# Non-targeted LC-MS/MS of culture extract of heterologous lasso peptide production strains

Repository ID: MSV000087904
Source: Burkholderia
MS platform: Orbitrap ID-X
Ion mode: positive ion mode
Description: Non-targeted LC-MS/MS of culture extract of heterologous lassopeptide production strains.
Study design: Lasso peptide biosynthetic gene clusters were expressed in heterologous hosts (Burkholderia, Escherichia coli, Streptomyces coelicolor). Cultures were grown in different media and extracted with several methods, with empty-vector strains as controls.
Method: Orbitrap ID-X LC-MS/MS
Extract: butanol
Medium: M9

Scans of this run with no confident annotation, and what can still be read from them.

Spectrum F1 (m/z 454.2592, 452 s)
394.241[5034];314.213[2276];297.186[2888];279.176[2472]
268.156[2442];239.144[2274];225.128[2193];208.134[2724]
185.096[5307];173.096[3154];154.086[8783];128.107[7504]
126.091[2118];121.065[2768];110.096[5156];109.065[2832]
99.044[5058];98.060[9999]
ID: Tentatively C=C1CC2(CO2)C(O)C(C=CC(C)=CCC2OC(C)C(NC(=O)C=CC(C)OC(C)=O)CC2C)O1 or a related isomer (C27H39NO7, [M+H-2H2O]+).
Structure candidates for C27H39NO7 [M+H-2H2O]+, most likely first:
- C=C1CC2(CO2)C(O)C(C=CC(C)=CCC2OC(C)C(NC(=O)C=CC(C)OC(C)=O)CC2C)O1, p=32%
- other, p=68%
Peak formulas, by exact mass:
- 239.144 = C17H19O+
- 225.128 = C16H17O+
- 208.134 = C12H18NO2+
- 185.096 = C13H13O+
- 173.096 = C12H13O+
- 154.086 = C8H12NO2+
- 128.107 = C7H14NO+
- 126.091 = C7H12NO+
- 121.065 = C8H9O+
- 110.096 = C7H12N+
- 109.065 = C7H9O+
- 99.044 = C5H7O2+
- 98.060 = C5H8NO+

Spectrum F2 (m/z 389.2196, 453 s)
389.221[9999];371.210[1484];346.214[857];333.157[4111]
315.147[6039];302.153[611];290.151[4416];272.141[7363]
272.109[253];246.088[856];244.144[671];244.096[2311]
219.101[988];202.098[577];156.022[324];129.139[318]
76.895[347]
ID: Precursor loses HNCO to 346.214, C4H8 to 333.157. Formula candidates: C20H29N4O4+ (70% of fragment height).

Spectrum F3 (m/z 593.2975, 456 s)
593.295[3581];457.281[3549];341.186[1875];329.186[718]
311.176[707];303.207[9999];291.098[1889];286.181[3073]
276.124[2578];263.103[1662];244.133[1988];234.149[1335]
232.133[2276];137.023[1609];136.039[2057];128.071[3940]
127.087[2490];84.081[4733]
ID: Small ions: 128.071 C6H10NO2+, 127.087 C6H11N2O+, 84.081 C5H10N+. Formula candidates: C32H41N4O7+ (100% of fragment height).

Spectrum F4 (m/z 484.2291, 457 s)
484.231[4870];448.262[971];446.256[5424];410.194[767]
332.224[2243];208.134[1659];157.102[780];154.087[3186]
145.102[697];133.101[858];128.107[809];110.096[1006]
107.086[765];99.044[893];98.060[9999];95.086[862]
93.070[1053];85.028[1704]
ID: Small ions: 157.102 C12H13+, 154.087 C8H12NO2+, 145.102 C11H13+, 133.101 C10H13+, 128.107 C7H14NO+, 110.096 C7H12N+, 107.086 C8H11+, 99.044 C5H7O2+, 98.060 C5H8NO+, 95.086 C7H11+, 93.070 C7H9+, 85.028 C4H5O2+.

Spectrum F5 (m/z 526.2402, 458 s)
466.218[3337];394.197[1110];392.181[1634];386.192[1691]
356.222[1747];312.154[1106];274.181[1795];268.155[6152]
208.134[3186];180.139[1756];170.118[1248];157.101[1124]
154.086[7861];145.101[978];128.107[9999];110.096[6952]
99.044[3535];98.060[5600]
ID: Precursor loses C2H4O2 to 466.218, C5H8O4 to 394.197. Small ions: 170.118 C9H16NO2+, 157.101 C12H13+, 154.086 C8H12NO2+, 145.101 C11H13+, 128.107 C7H14NO+, 110.096 C7H12N+, 99.044 C5H7O2+, 98.060 C5H8NO+. Formula candidates: C24H36N3O10+ (100% of fragment height).

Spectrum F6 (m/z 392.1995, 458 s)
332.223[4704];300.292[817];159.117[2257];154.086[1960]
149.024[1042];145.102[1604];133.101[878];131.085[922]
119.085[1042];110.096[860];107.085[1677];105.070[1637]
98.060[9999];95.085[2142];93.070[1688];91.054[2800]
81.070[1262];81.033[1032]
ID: Small ions: 159.117 C12H15+, 154.086 C8H12NO2+, 145.102 C11H13+, 133.101 C10H13+, 131.085 C10H11+, 119.085 C9H11+, 110.096 C7H12N+, 107.085 C8H11+, 105.070 C8H9+, 98.060 C5H8NO+, 95.085 C7H11+, 93.070 C7H9+, 91.054 C7H7+, 81.070 C6H9+, 81.033 C5H5O+.

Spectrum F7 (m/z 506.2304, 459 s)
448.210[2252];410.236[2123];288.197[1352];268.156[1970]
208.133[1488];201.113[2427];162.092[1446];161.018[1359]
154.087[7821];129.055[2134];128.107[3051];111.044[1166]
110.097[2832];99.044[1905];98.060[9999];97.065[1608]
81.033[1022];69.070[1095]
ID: Tentative composition C27H37ClNO6+. This ion alone may not settle the call.
Peak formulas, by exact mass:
- 208.133 = C12H18NO2+
- 201.113 = C10H17O4+
- 162.092 = C10H12NO+
- 154.087 = C8H12NO2+
- 129.055 = C6H9O3+
- 128.107 = C7H14NO+
- 111.044 = C6H7O2+
- 110.097 = C7H12N+
- 99.044 = C5H7O2+
- 98.060 = C5H8NO+
- 97.065 = C6H9O+
- 81.033 = C5H5O+
- 69.070 = C5H9+

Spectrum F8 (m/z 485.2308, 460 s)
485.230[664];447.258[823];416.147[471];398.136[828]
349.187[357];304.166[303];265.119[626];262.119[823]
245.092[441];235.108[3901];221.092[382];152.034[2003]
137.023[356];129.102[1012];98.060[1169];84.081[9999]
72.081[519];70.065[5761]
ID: Small ions: 129.102 C6H13N2O+, 98.060 C5H8NO+, 84.081 C5H10N+, 72.081 C4H10N+, 70.065 C4H8N+. Formula candidates: C27H29N6O3+ (84% of fragment height).

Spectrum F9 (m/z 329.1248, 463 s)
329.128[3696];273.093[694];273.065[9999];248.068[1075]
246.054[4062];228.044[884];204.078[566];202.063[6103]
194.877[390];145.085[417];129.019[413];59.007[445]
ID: Tentative composition C16H17N4O4+.

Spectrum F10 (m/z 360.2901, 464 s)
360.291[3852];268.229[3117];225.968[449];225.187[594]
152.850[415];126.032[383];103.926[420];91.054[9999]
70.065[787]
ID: The ion is C23H38NO2+. A better scan would help confirm this.
Peak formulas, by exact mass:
- 360.291 = C23H38NO2+ precursor
- 91.054 = C7H7+
- 70.065 = C4H8N+

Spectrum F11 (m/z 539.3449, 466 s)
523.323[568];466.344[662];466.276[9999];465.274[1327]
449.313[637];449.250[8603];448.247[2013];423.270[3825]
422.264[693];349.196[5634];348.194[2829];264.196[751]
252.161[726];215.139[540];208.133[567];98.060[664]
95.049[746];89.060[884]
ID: Small ions: 98.060 C5H8NO+, 89.060 C4H9O2+.

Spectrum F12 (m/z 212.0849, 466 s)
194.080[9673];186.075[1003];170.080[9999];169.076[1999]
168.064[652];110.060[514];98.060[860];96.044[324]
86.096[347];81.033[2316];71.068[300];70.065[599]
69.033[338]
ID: Small ions: 110.060 C6H8NO+, 98.060 C5H8NO+, 81.033 C5H5O+, 70.065 C4H8N+.

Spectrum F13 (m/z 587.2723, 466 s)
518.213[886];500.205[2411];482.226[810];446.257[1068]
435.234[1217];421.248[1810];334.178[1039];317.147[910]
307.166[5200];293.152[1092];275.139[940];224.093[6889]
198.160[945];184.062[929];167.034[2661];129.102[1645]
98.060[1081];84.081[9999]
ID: Small ions: 129.102 C6H13N2O+, 98.060 C5H8NO+, 84.081 C5H10N+.

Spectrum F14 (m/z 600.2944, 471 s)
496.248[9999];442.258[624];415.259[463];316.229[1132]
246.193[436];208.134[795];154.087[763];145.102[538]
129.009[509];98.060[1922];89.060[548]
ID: Tentative composition C30H47ClNO9+.

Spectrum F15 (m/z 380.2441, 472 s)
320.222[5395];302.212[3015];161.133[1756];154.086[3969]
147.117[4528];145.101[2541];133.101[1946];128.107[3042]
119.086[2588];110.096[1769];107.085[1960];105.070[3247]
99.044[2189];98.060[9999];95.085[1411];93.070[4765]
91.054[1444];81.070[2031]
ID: C21H34NO5+; most likely C21H33NO5 as [M+H]+. No structure assigned.
Peak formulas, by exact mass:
- 320.222 = C19H30NO3+
- 302.212 = C19H28NO2+
- 161.133 = C12H17+
- 154.086 = C8H12NO2+
- 147.117 = C11H15+
- 145.101 = C11H13+
- 133.101 = C10H13+
- 128.107 = C7H14NO+
- 119.086 = C9H11+
- 110.096 = C7H12N+
- 107.085 = C8H11+
- 105.070 = C8H9+
- 99.044 = C5H7O2+
- 98.060 = C5H8NO+
- 95.085 = C7H11+
- 93.070 = C7H9+
- 91.054 = C7H7+
- 81.070 = C6H9+

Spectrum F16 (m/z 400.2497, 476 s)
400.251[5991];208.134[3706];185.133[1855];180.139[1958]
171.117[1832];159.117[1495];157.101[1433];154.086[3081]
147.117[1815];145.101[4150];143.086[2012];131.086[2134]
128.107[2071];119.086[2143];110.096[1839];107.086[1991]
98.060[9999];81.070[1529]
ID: Formula candidates: C24H34NO4+ (100% of fragment height); C19H39NNaO4S+ (100% of fragment height). If right, neutral C24H33NO4, [M+H]+. Assuming C24H34NO4+: main product ions: 208.134 C12H18NO2+, 185.133 C14H17+, 180.139 C11H18NO+, 171.117 C13H15+, 159.117 C12H15+, 157.101 C12H13+, 154.086 C8H12NO2+, 147.117 C11H15+, 145.101 C11H13+, 143.086 C11H11+, 131.086 C10H11+, 128.107 C7H14NO+, 119.086 C9H11+, 110.096 C7H12N+, 107.086 C8H11+, 98.060 C5H8NO+, 81.070 C6H9+. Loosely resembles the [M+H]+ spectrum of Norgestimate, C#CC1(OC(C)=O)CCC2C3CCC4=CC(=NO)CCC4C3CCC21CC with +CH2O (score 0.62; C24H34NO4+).

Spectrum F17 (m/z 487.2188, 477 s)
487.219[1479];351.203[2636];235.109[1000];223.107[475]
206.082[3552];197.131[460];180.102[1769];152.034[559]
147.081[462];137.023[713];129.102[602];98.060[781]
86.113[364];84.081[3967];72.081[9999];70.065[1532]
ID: C24H31N4O7+; most likely C24H30N4O7 as [M+H]+. No structure assigned. Class: Benzene and substituted derivatives.
Peak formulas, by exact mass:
- 487.219 = C24H31N4O7+ precursor
- 351.203 = C17H27N4O4+
- 206.082 = C11H12NO3+
- 180.102 = C10H14NO2+
- 152.034 = C7H6NO3+
- 147.081 = C10H11O+
- 137.023 = C7H5O3+
- 129.102 = C6H13N2O+
- 98.060 = C5H8NO+
- 84.081 = C5H10N+
- 72.081 = C4H10N+
- 70.065 = C4H8N+

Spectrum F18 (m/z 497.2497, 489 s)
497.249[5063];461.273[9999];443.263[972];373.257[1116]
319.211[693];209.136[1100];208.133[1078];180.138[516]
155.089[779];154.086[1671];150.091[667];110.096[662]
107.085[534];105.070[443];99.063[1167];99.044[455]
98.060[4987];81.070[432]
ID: Precursor loses HCl to 461.273. Small ions: 150.091 C9H12NO+, 110.096 C7H12N+.

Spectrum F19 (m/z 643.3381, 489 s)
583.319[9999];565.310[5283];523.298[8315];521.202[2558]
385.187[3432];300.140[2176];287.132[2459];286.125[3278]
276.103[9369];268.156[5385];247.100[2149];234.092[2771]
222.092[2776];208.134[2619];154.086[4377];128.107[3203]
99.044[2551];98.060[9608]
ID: Small ions: 154.086 C8H12NO2+, 128.107 C7H14NO+, 99.044 C5H7O2+, 98.060 C5H8NO+.

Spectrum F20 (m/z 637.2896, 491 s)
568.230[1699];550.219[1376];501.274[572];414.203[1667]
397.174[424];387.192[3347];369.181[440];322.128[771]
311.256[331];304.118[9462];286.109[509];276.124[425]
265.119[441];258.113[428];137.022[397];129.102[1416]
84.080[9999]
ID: Small ions: 129.102 C6H13N2O+, 84.080 C5H10N+.

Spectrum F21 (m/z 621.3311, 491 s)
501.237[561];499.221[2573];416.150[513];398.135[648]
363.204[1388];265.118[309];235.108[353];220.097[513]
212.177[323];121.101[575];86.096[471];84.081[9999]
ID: Tentative composition C35H41N8O3+.
Peak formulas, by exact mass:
- 501.237 = C26H29N8O3+
- 499.221 = C26H27N8O3+
- 416.150 = C26H18N5O+
- 398.135 = C21H16N7O2+
- 363.204 = C19H23N8+
- 220.097 = C12H14NO3+
- 121.101 = C9H13+
- 86.096 = C5H12N+
- 84.081 = C5H10N+

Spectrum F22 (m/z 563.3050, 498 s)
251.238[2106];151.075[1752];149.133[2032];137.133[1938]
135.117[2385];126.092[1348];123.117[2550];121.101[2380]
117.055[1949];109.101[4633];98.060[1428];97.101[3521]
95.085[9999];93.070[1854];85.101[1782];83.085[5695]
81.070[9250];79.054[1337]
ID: Small ions: 149.133 C11H17+, 137.133 C10H17+, 135.117 C10H15+, 126.092 C7H12NO+, 123.117 C9H15+, 121.101 C9H13+, 117.055 C5H9O3+, 109.101 C8H13+, 98.060 C5H8NO+, 97.101 C7H13+, 95.085 C7H11+, 93.070 C7H9+, 85.101 C6H13+, 83.085 C6H11+, 81.070 C6H9+, 79.054 C6H7+.

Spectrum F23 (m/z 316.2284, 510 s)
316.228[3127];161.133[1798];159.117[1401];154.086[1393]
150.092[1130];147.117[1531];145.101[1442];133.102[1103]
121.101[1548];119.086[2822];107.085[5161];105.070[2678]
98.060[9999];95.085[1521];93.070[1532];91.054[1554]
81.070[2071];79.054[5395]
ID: C20H30NO2+; most likely C20H29NO2 as [M+H]+. No structure assigned.
Peak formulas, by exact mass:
- 316.228 = C20H30NO2+ precursor
- 161.133 = C12H17+
- 159.117 = C12H15+
- 154.086 = C8H12NO2+
- 150.092 = C9H12NO+
- 147.117 = C11H15+
- 145.101 = C11H13+
- 133.102 = C10H13+
- 121.101 = C9H13+
- 119.086 = C9H11+
- 107.085 = C8H11+
- 105.070 = C8H9+
- 98.060 = C5H8NO+
- 95.085 = C7H11+
- 93.070 = C7H9+
- 91.054 = C7H7+
- 81.070 = C6H9+
- 79.054 = C6H7+

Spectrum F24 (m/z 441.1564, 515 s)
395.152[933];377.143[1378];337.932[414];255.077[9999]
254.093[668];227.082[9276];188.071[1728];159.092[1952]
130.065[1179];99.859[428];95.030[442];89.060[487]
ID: Tentative composition C25H21N4O4+.
Peak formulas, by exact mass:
- 255.077 = C14H11N2O3+
- 254.093 = C14H12N3O2+
- 227.082 = C13H11N2O2+
- 188.071 = C11H10NO2+
- 159.092 = C10H11N2+
- 130.065 = C9H8N+

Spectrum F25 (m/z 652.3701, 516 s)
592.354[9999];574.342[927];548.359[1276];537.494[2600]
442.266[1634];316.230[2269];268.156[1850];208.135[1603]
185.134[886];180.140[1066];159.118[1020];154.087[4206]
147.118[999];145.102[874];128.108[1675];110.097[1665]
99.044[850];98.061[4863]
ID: Small ions: 145.102 C11H13+, 99.044 C5H7O2+, 98.061 C5H8NO+.
